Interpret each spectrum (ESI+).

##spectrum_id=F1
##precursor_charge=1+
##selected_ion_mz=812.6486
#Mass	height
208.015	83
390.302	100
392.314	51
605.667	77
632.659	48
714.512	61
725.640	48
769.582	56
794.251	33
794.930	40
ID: Tentatively the lipid PE 42:1 (C47H92NO8P, [M+H-H2O]+). tR 64.5 min.

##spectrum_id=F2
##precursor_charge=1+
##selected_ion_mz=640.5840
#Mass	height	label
109.101	6	C8H13+
111.117	3
264.268	100	C18H34N+
266.283	10	C18H36N+
284.295	6	C18H38NO+
292.299	9	C20H38N+
339.285	4
381.667	3
395.094	10
622.609	17
ID: Tentatively the lipid Cer 39:1;O4 (C39H77NO5, [M+H]+). Confidence 0.78. tR 63.3 min.

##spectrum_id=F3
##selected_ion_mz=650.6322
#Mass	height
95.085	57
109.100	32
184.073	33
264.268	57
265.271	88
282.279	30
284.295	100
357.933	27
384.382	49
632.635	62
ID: By mass alone: 95.085 C7H11+. tR 63.8 min.

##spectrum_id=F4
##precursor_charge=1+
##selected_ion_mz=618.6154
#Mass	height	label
252.272	4
264.240	77
282.230	10
292.322	2
354.390	7
588.635	16
600.608	100	C41H78NO+ loss of H2O
601.223	4
ID: Ion formula probably C41H80NO2+. Confidence 0.89. tR 64.7 min.

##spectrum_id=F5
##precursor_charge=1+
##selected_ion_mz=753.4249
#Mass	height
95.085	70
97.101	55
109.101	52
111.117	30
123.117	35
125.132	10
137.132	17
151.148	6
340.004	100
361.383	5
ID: By mass alone: 151.148 C11H19+, 137.132 C10H17+, 125.132 C9H17+, 123.117 C9H15+, 111.117 C8H15+, 109.101 C8H13+, 97.101 C7H13+, 95.085 C7H11+. tR 64.0 min.

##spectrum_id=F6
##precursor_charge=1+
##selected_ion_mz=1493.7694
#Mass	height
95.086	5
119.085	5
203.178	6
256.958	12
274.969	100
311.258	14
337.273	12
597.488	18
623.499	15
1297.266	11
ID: By mass alone: 119.085 C9H11+, 95.086 C7H11+. tR 64.1 min.

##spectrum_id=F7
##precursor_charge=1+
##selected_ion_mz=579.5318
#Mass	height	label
95.085	49	C7H11+
97.101	21	C7H13+
109.101	34	C8H13+
111.117	10	C8H15+
123.117	21	C9H15+
137.132	10	C10H17+
151.148	4	C11H19+
239.236	13	C16H31O+
267.267	9	C18H35O+
579.534	100	C37H71O4+ (precursor)
ID: Ion formula probably C37H71O4+. tR 63.3 min.

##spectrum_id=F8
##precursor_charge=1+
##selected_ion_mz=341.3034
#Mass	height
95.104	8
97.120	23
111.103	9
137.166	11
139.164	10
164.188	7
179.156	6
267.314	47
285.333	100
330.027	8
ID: Composition C21H41O3+; not identified further. A better scan would help confirm this. Some main peaks are unassigned, so the spectrum may be mixed. tR 63.5 min.

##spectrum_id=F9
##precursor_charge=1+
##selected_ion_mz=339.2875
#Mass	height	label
97.130	11
109.112	8
125.113	9
135.133	19
149.097	10
151.187	13
165.145	12
247.227	33	C14H31O3+ loss of C7H8
265.251	100	C18H33O+ loss of C3H6O2
285.261	10
ID: Ion C21H39O3+, likely [M+H]+ of C21H38O3; structure open. Confidence 0.84. tR 63.5 min.
Candidates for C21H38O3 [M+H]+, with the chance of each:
  Glycidyl oleate, CCCCCCCCC=CCCCCCCCC(=O)OCC1CO1 (46%)
  1-[[(2R)-oxiran-2-yl]methoxy]octadec-4-en-6-one, CCCCCCCCCCCCC(=O)C=CCCCOCC1CO1 (3%)
  something else (51%)

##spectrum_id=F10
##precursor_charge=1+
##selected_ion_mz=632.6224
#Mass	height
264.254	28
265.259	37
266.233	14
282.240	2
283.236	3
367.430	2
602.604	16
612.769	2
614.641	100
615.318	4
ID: Ion formula probably C42H80NO2+. What was isolated is the M+2 isotope of that ion. tR 63.7 min.

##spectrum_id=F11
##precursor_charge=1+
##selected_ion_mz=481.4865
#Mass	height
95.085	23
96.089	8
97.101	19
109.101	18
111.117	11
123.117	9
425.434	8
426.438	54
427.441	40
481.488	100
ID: By mass alone: 123.117 C9H15+, 111.117 C8H15+, 109.101 C8H13+, 97.101 C7H13+, 95.085 C7H11+. tR 63.7 min.

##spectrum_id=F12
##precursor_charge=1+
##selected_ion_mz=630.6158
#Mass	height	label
252.268	12	C17H34N+
264.268	100	C18H34N+
282.279	19	C18H36NO+
612.607	2
630.616	2	C42H80NO2+ (precursor)
ID: Tentatively the lipid Cer 42:2;O2 (C42H81NO3, [M+H-H2O]+). Confidence 0.51. tR 63.9 min.

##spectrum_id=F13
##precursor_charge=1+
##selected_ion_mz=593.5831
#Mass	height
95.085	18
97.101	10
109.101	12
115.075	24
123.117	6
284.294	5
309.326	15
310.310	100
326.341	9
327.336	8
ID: By mass alone: 123.117 C9H15+, 115.075 C6H11O2+, 109.101 C8H13+, 97.101 C7H13+, 95.085 C7H11+. tR 63.5 min.

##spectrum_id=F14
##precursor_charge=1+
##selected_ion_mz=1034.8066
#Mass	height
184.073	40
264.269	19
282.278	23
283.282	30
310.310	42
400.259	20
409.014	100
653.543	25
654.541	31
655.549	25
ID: No annotation. tR 64.3 min.

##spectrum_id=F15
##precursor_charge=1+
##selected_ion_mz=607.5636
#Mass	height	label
95.085	100	C7H11+
96.089	21
97.101	49	C7H13+
109.101	69	C8H13+
110.104	18
111.117	25	C8H15+
123.117	39	C9H15+
137.132	17	C10H17+
267.268	13	C18H35O+
268.271	12
ID: Composition C39H75O4+; not identified further. Class: Glycerolipids. Confidence 1.00. tR 65.1 min.

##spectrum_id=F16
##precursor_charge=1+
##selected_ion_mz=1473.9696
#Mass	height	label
256.959	11
273.103	7
274.968	100	C3H10NaO9P2+
276.971	8
599.499	17
600.505	23
601.513	16
742.331	7
1141.095	7
1298.125	23
ID: Tentatively the lipid CL 72:7 (C81H144O17P2, [M+Na]+). A better scan would help confirm this. Confidence 0.52. tR 64.9 min.

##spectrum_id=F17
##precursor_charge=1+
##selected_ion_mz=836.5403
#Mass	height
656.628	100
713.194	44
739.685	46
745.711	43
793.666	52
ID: Composition C46H79NO10P+; not identified further. A better scan would help confirm this. tR 64.4 min.

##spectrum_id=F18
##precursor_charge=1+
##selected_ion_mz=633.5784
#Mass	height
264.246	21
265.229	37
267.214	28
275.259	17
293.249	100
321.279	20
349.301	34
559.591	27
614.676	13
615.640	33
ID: Ion formula probably C41H77O4+. A better scan would help confirm this. tR 65.3 min.

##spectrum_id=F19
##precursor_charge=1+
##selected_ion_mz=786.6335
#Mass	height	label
95.085	4	C7H11+
184.073	42	C5H15NO4P+
294.314	10	C20H40N+
339.288	7	C21H39O3+
367.320	23	C23H43O3+
390.275	4	C20H41NO4P+
392.291	17	C20H43NO4P+
395.351	100	C25H47O3+
397.367	33	C25H49O3+
423.382	4	C27H51O3+
ID: Tentatively the lipid PE O-40:2 (C45H88NO7P, [M+H]+). Confidence 0.59. tR 64.5 min.

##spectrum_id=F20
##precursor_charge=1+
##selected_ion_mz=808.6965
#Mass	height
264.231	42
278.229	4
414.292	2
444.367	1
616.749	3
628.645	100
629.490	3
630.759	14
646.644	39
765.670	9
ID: Composition C49H94NO7+; not identified further. A better scan would help confirm this. tR 64.2 min.

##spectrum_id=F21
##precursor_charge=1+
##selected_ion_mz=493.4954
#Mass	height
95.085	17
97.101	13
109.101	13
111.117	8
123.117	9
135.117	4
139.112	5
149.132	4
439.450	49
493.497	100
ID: Formula candidates: C33H65O2+ 0.88. If C33H65O2+: peaks explained: 439.450 C29H59O2+, 149.132 C11H17+, 139.112 C9H15O+, 135.117 C10H15+, 123.117 C9H15+, 111.117 C8H15+, 109.101 C8H13+, 97.101 C7H13+, 95.085 C7H11+. tR 64.8 min.

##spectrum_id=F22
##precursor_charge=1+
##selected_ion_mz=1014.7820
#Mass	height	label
240.808	6
282.279	100	C18H36NO+
288.692	6
310.309	23	C20H40NO+
365.908	6
375.992	6
403.276	9
409.013	11
464.802	6
650.612	7
ID: Ion formula probably C61H109NO8P+. Confidence 0.54. tR 63.5 min.
Candidates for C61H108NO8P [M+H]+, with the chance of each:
  CCC=CCC=CCC=CCC=CCC=CCC=CCCCCC(=O)OC(COC=CCCCCCCCCCCCCCC)COP(=O)(O)OCCNC(=O)CCCCCCCCCCCCCCC (8%)
  CCC=CCC=CCC=CCC=CCC=CCC=CCCCCCCC(=O)OC(COC=CCCCCCCCCCCCC)COP(=O)(O)OCCNC(=O)CCCCCCCCCCCCCCC (7%)
  CCC=CCC=CCC=CCC=CCC=CCCCCCC(=O)OC(COC=CCCCCCCCCC=CCCCCCC)COP(=O)(O)OCCNC(=O)CCCCCCCCCCCCCCC (7%)
  CCC=CCC=CCC=CCC=CCC=CCCCCCC(=O)OC(COC=CCCCCCCCCCCC=CCCCC)COP(=O)(O)OCCNC(=O)CCCCCCCCCCCCCCC (6%)
  CCC=CCC=CCC=CCC=CCC=CCCCCCC(=O)OC(COC=CCCCCCCC=CCCCCCCCC)COP(=O)(O)OCCNC(=O)CCCCCCCCCCCCCCC (5%)
  something else (67%)

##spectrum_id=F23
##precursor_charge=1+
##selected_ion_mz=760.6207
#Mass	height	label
184.031	7
294.283	1
364.261	8	C18H39NO4P+
369.339	28	C26H43N+•
392.281	100	C23H38NO4+
392.902	4
397.415	3
448.337	4
619.624	1
742.622	16
ID: Ion C43H87NO7P+, likely [M+H]+ of C43H86NO7P; structure open. A better scan would help confirm this. Confidence 0.92. tR 64.4 min.

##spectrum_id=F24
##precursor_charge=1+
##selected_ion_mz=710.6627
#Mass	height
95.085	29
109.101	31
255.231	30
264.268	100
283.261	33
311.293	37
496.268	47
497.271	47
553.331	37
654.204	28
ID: By mass alone: 109.101 C8H13+, 95.085 C7H11+. tR 65.3 min.

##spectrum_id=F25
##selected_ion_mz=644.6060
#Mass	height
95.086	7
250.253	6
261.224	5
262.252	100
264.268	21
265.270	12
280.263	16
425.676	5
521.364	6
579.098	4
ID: By mass alone: 95.086 C7H11+. Formula candidates: C41H78N3O2+ 0.45. tR 65.3 min.

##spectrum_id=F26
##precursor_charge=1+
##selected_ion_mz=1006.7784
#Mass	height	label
91.054	13	C7H7+
95.085	20	C7H11+
119.085	16	C9H11+
203.179	19	C15H23+
282.279	100	C18H36NO+
310.310	18	C20H40NO+
313.273	18	C19H37O3+
341.304	94	C21H41O3+
599.502	17	C39H67O4+
627.534	87	C41H71O4+
ID: Ion formula probably C59H109NO9P+. Confidence 0.68. tR 64.6 min.
Candidates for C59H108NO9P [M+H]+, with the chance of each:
  CCCCCC=CCC=CCC=CCC=CCCCC(=O)OC(COC(=O)CCCCCCCCCCCCCCCCC)COP(=O)(O)OCCNC(=O)CCCCCCCCCCCCCCC (25%)
  CCCCCC=CCC=CCC=CCC=CCCCC(=O)OCC(COP(=O)(O)OCCNC(=O)CCCCCCCCCCCCCCC)OC(=O)CCCCCCCCCCCCCCCCC (20%)
  something else (55%)

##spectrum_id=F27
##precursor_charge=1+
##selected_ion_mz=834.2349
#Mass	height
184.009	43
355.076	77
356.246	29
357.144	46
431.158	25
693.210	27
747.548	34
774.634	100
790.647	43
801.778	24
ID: Reads as siloxane background ion. A better scan would help confirm this. Confidence 0.93. tR 65.3 min.

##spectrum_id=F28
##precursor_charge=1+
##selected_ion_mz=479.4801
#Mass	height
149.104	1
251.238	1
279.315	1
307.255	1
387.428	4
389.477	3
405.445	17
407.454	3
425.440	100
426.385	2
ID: Ion formula probably C32H63O2+. A better scan would help confirm this. Some main peaks are unassigned, so the spectrum may be mixed. tR 63.6 min.

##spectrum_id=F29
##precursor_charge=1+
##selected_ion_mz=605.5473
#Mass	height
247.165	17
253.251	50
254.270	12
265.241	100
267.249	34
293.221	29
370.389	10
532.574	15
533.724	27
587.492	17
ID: Composition C39H73O4+; not identified further. A better scan would help confirm this. tR 63.3 min.

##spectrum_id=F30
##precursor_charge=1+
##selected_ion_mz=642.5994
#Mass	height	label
145.039	3
264.268	14	C18H34N+
272.322	3
292.299	100	C20H38N+
323.837	2
348.789	3
409.484	3
438.536	3
441.776	3
517.775	3
ID: Composition C39H80NO5+; not identified further. A better scan would help confirm this. Confidence 0.93. tR 65.0 min.

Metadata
Sample origin: Mus musculus
MS platform: LTQ Orbitrap Velos
Extract: MPLEx chloroform/methanol, lipid phase
Material: brain cortex
Method: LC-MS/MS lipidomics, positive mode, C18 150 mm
Time: 6 days
Strain: C57BL/6J
Treatment: wild-type West Nile virus
Study: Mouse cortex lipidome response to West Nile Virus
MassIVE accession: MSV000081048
